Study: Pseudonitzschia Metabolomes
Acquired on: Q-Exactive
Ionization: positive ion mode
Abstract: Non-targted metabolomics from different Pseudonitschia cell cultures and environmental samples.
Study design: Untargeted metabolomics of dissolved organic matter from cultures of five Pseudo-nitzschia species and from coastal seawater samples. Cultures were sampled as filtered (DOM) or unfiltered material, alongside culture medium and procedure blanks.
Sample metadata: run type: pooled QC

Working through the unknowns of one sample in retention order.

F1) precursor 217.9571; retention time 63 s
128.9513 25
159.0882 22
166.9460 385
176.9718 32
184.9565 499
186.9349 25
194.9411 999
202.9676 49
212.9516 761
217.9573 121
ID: Likely inorganic or metal-containing ion.

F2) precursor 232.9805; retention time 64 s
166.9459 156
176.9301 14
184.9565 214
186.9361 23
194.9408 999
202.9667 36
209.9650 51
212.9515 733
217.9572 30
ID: Likely inorganic or metal-containing ion.

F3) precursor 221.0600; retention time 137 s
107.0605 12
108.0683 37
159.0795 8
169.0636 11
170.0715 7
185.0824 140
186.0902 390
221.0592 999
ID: Formula candidates: C10H10ClN4+ (100% of fragment height). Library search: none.

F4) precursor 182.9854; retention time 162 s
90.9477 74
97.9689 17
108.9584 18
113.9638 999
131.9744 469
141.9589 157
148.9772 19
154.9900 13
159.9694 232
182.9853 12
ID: Likely inorganic or metal-containing ion.

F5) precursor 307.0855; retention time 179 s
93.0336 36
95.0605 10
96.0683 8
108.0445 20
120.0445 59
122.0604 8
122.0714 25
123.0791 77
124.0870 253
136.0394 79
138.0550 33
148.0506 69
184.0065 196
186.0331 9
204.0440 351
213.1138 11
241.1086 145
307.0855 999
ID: Likely Cc1cc(C)nc(NS(=O)(=O)c2ccc(NC=O)cc2)n1 (C13H14N4O3S, [M+H]+). Class: Benzene and substituted derivatives.
Candidates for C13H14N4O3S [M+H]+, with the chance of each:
  73% Cc1cc(C)nc(NS(=O)(=O)c2ccc(NC=O)cc2)n1
  27% none of these
Peaks:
  93.0336 C6H5O+
  108.0445 C6H6NO+
  120.0445 C7H6NO+
  122.0714 C6H8N3+
  123.0791 C6H9N3+•
  124.0870 C6H10N3+
  136.0394 C7H6NO2+
  138.0550 C7H8NO2+
  148.0506 C7H6N3O+
  184.0065 C7H6NO3S+
  204.0440 C6H10N3O3S+
  241.1086 C13H13N4O+ (H2O2S lost)
  307.0855 C13H15N4O3S+ precursor

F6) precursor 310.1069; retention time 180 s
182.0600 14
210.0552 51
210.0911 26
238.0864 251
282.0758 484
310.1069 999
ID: Ion formula probably C18H16NO4+.
Peaks:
  210.0552 C13H8NO2+
  210.0911 C14H12NO+
  238.0864 C15H12NO2+ (C3H4O2 lost)
  282.0758 C16H12NO4+ (C2H4 lost)
  310.1069 C18H16NO4+ precursor

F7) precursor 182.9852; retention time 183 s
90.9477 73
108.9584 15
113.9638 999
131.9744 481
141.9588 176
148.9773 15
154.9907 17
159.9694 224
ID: Likely inorganic or metal-containing ion.

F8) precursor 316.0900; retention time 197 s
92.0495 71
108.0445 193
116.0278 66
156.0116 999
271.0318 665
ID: Neutral losses: C2H7N to 271.0318. Formula candidates: C17H16FNO2P+ (100% of fragment height). If right, neutral C17H15FNO2P, [M+H]+. Under C17H16FNO2P+: assigned ions: 271.0318 C15H9FO2P+, 116.0278 CH8FNO2P+. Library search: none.

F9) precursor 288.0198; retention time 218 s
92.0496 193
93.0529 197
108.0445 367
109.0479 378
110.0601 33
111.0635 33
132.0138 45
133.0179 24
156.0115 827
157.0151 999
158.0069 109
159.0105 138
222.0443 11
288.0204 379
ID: Likely Cc1onc(NS(=O)(=O)c2ccc(N)cc2)c1Cl (C10H10ClN3O3S, [M+H]+).
Candidates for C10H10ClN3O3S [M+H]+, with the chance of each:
  73% Cc1onc(NS(=O)(=O)c2ccc(N)cc2)c1Cl
  27% none of these
Peaks:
  92.0496 C6H6N+
  108.0445 C6H6NO+
  156.0115 C6H6NO2S+
  159.0105 C6H7O3S+
  288.0204 C10H11ClN3O3S+ precursor

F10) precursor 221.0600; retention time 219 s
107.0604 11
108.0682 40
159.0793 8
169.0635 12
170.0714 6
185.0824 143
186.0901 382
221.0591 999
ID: Formula candidates: C10H10ClN4+ (100% of fragment height). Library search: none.

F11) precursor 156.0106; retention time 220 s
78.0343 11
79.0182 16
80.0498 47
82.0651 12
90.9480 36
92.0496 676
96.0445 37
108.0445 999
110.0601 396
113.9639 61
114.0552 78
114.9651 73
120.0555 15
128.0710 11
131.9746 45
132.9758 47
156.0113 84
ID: C6H6NO2S+; most likely C6H5NO2S as [M+H]+. No structure assigned.
Peaks:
  80.0498 C5H6N+ (CO2S lost)
  92.0496 C6H6N+ (O2S lost)
  108.0445 C6H6NO+ (OS lost)
  113.9639 C3NO2S+ (C3H6 lost)
  156.0113 C6H6NO2S+ precursor

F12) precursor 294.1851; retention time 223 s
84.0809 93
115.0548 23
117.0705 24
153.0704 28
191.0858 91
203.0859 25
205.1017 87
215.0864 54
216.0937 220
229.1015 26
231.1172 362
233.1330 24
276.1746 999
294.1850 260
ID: Likely E-10-Hydroxyamitriptyline, CN(C)CCC=C1c2ccccc2CC(O)c2ccccc21 (C20H23NO, [M+H]+).
Candidates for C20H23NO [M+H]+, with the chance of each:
  74% E-10-Hydroxyamitriptyline, CN(C)CCC=C1c2ccccc2CC(O)c2ccccc21
  4% CN(C)CCCC1(O)C=c2ccccc2=Cc2ccccc21
  4% CN(C)CCCC1(O)c2ccccc2C=Cc2ccccc21
  18% none of these
Peaks:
  84.0809 C5H10N+
  191.0858 C15H11+
  205.1017 C16H13+ (C4H11NO lost)
  216.0937 C17H12+•
  231.1172 C18H15+ (C2H9NO lost)
  276.1746 C20H22N+ (H2O lost)
  294.1850 C20H24NO+ precursor

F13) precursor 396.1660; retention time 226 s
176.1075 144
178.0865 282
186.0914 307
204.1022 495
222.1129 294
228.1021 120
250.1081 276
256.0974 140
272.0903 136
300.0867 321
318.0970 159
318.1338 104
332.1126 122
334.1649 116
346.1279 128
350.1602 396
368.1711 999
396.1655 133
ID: C19H26NO8+; most likely C19H25NO8 as [M+H]+. No structure assigned.
Peaks:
  176.1075 C11H14NO+
  178.0865 C10H12NO2+
  186.0914 C12H12NO+
  204.1022 C12H14NO2+
  222.1129 C12H16NO3+
  228.1021 C14H14NO2+
  250.1081 C13H16NO4+
  272.0903 C12H16O7+•
  300.0867 C16H14NO5+ (C3H12O3 lost)
  318.0970 C16H16NO6+ (C3H10O2 lost)
  318.1338 C17H20NO5+ (C2H6O3 lost)
  332.1126 C17H18NO6+ (C2H8O2 lost)
  334.1649 C18H24NO5+ (CH2O3 lost)
  346.1279 C18H20NO6+ (CH6O2 lost)
  350.1602 C18H24NO6+ (CH2O2 lost)
  368.1711 C18H26NO7+ (CO lost)
  396.1655 C19H26NO8+ precursor

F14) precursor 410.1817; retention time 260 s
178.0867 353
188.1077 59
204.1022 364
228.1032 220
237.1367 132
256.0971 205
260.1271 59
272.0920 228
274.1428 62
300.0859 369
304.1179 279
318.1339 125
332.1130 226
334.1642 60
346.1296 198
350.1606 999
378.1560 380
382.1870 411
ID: C20H28NO8+; most likely C20H27NO8 as [M+H]+. No structure assigned.
Peaks:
  178.0867 C10H12NO2+
  188.1077 C12H14NO+
  204.1022 C12H14NO2+
  228.1032 C14H14NO2+
  237.1367 C13H19NO3+•
  260.1271 C15H18NO3+
  274.1428 C16H20NO3+
  300.0859 C13H16O8+•
  304.1179 C16H18NO5+
  318.1339 C17H20NO5+ (C3H8O3 lost)
  332.1130 C17H18NO6+ (C3H10O2 lost)
  334.1642 C18H24NO5+ (C2H4O3 lost)
  346.1296 C18H20NO6+ (C2H8O2 lost)
  350.1606 C18H24NO6+ (C2H4O2 lost)
  378.1560 C19H24NO7+ (CH4O lost)
  382.1870 C19H28NO7+ (CO lost)

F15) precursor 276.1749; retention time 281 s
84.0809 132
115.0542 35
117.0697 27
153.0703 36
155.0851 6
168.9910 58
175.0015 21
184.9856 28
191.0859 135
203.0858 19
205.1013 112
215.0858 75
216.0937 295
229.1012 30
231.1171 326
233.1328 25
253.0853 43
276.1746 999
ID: [M+H]+ of C20H21N; a weak lead is cyclobenzaprine, CN(C)CCC=C1c2ccccc2C=Cc2ccccc21 or something close to it.
Candidates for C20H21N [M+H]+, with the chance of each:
  42% cyclobenzaprine, CN(C)CCC=C1c2ccccc2C=Cc2ccccc21
  5% CN(C)CCC=C1C=c2ccccc2=Cc2ccccc21
  53% none of these
Peaks:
  84.0809 C5H10N+
  115.0542 C9H7+
  117.0697 C9H9+
  153.0703 C12H9+
  191.0859 C15H11+ (C5H11N lost)
  203.0858 C16H11+ (C4H11N lost)
  205.1013 C16H13+ (C4H9N lost)
  216.0937 C17H12+•
  231.1171 C18H15+ (C2H7N lost)
  233.1328 C18H17+ (C2H5N lost)
  276.1746 C20H22N+ precursor

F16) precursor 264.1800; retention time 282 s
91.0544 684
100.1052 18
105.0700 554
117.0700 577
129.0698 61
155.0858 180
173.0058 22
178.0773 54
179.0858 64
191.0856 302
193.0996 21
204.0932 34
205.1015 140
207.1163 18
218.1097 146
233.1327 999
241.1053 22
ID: No confident formula. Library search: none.

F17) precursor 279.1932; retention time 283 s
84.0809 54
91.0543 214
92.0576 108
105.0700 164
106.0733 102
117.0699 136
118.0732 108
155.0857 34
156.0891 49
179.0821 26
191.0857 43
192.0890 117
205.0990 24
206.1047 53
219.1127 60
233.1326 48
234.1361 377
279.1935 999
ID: Neutral losses: C2H7N to 234.1361. No confident formula. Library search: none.

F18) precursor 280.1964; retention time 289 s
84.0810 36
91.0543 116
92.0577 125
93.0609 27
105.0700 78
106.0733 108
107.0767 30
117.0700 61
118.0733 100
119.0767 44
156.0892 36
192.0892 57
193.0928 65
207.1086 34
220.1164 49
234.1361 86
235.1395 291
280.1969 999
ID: Ion formula probably C20H24N+. What was isolated is the M+2 isotope of that ion.

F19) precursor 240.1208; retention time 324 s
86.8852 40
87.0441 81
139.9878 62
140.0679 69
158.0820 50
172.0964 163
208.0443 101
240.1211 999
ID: Ion formula probably C10H19NNaO4+. Class: Carboxylic acids and derivatives.
Candidates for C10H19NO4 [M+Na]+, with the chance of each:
  11% 2-[(1-carboxy-2-methylpropyl)amino]-3-methylbutanoic acid, CC(C)C(NC(C(=O)O)C(C)C)C(=O)O
  89% none of these
Peaks:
  87.0441 C4H7O2+
  140.0679 C5H11NNaO2+
  158.0820 C7H12NO3+ (C3H7NaO lost)
  172.0964 C8H14NO3+ (C2H5NaO lost)
  240.1211 C10H19NNaO4+ precursor

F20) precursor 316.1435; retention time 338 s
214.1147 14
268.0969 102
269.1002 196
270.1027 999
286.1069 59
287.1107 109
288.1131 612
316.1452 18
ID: Neutral losses: C2H4 to 288.1131, C2H6O to 270.1027. Formula candidates: C17H19FN3O2+ (59% of fragment height); C20H18N3O+ (55% of fragment height). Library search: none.

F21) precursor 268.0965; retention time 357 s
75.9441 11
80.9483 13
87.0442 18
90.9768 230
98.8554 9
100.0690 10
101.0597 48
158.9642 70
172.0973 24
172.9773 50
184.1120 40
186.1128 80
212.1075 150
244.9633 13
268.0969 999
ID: Ion formula probably C16H14NO3+.

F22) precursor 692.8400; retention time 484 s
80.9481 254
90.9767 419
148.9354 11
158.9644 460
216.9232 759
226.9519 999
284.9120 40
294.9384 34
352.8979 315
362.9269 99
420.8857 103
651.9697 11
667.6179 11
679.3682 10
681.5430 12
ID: Likely inorganic or metal-containing ion.

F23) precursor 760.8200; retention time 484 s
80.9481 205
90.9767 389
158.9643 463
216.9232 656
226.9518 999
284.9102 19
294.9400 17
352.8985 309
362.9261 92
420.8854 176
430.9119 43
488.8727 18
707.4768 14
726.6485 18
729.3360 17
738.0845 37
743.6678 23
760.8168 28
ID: Probably not a sample metabolite as such: salt cluster ion, C10H10O20ClNa12+.
